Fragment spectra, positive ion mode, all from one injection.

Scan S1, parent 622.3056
(70.0654 12) C4H8N+;(72.0811 4);(86.0965 70) C5H12N+;(101.0702 3);(120.0807 15) C8H10N+;(141.1639 3);(181.2343 3);(183.1125 3);(187.1436 34) C9H19N2O2+;(192.7946 3);(201.1231 100) C9H17N2O3+;(202.1281 3);(215.1394 18) C10H19N2O3+;(229.1178 27) C10H17N2O4+;(231.1129 4);(279.1700 5) C15H23N2O3+;(344.1450 41) C14H22N3O7+;(344.1818 7) C15H26N3O6+;(416.1030 3);(536.1859 3);(555.5402 3);(616.2990 3)
Best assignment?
Ion C29H44N5O10+, likely [M+H]+ of C29H43N5O10; structure open. (p = 0.73). Observed at 217 s.

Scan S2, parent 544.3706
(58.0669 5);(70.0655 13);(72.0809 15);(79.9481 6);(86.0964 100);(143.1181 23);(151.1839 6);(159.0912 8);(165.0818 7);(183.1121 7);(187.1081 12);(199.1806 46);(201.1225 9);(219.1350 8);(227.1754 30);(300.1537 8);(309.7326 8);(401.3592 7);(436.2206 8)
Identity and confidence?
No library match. No confident formula. Low-mass fragments fit 159.0912 C10H11N2+, 143.1181 C7H15N2O+, 86.0964 C5H12N+, 72.0809 C4H10N+, 70.0655 C4H8N+. Commonly read as 86.0964 (leucine or isoleucine immonium), though other structures fit. Observed at 202 s.

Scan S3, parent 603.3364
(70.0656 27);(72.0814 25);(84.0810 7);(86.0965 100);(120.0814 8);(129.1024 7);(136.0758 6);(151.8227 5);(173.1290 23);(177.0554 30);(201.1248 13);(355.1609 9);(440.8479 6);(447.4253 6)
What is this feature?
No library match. No confident formula. Low-mass fragments fit 136.0758 C8H10NO+, 129.1024 C6H13N2O+, 120.0814 C8H10N+, 86.0965 C5H12N+, 84.0810 C5H10N+, 72.0814 C4H10N+, 70.0656 C4H8N+. Commonly read as 86.0965 (leucine or isoleucine immonium), 70.0656 (proline immonium), though other structures fit. Observed at 192 s.

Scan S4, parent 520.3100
(84.0812 6) C5H10N+;(86.0965 100) C5H12N+;(120.0807 47) C8H10N+;(171.1133 8) C8H15N2O2+;(191.1185 8) C11H15N2O+;(219.1143 6);(243.1345 12) C11H19N2O4+;(263.2960 6);(276.1326 8);(327.2986 7);(345.0376 6)
Which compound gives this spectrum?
Ion formula probably C26H42N5O6+. (p = 0.70). Observed at 210 s.

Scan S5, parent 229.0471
(98.9841 48) H4O4P+ loss of C6H10O3;(155.0104 100) C3H8O5P+ loss of C3H6O2;(184.9667 5);(195.9775 6)
What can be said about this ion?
Ion C6H14O7P+, likely [M+H]+ of C6H13O7P; structure open. (p = 0.74). Observed at 412 s.
Structure candidates for C6H13O7P [M+H]+, most likely first: O=P1(OC(CO)CO)OCC(O)CO1: 12%; O=P1(OCC(O)CO)OCC(O)CO1: 3%; something else: 85%

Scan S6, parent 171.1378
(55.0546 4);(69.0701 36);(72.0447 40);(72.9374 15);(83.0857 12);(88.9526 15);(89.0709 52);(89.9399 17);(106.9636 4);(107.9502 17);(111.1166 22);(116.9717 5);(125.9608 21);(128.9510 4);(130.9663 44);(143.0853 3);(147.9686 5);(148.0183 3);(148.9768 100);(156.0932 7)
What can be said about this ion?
Composition C10H19O2+; not identified further. This scan alone may not settle the call. Some main peaks are unassigned, so the spectrum may be mixed. Observed at 271 s.

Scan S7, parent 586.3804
(52.0784 3);(70.0654 8) C4H8N+;(72.0810 44) C4H10N+;(84.0805 4);(86.0964 100) C5H12N+;(98.0038 4);(125.0809 4);(129.1020 5) C6H13N2O+;(157.1330 10) C8H17N2O+;(185.1282 5) C9H17N2O2+;(197.1282 7) C10H17N2O2+;(199.1809 36) C11H23N2O+;(201.1234 8) C9H17N2O3+;(227.1755 25) C12H23N2O2+;(229.1188 28) C10H17N2O4+;(243.1343 16) C11H19N2O4+;(455.2902 6) C27H39N2O4+ loss of CH13N3O4
What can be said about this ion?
Ion C28H52N5O8+, likely [M+H]+ of C28H51N5O8; structure open. (p = 0.86). Observed at 213 s.

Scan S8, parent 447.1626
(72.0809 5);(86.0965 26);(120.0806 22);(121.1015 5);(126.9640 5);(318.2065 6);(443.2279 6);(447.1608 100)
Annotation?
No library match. No confident formula. Low-mass fragments fit 121.1015 C9H13+, 120.0806 C8H10N+, 86.0965 C5H12N+, 72.0809 C4H10N+. Commonly read as 120.0806 (phenylalanine immonium), 86.0965 (leucine or isoleucine immonium), though other structures fit. Observed at 207 s.

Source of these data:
Organism or sample type: Rattus
Acquired on: Q Exactive
Preparation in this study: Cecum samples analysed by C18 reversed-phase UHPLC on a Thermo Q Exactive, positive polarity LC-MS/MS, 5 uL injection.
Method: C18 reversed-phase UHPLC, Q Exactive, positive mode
Material: cecum
Data set: SEED - Rat Cecum
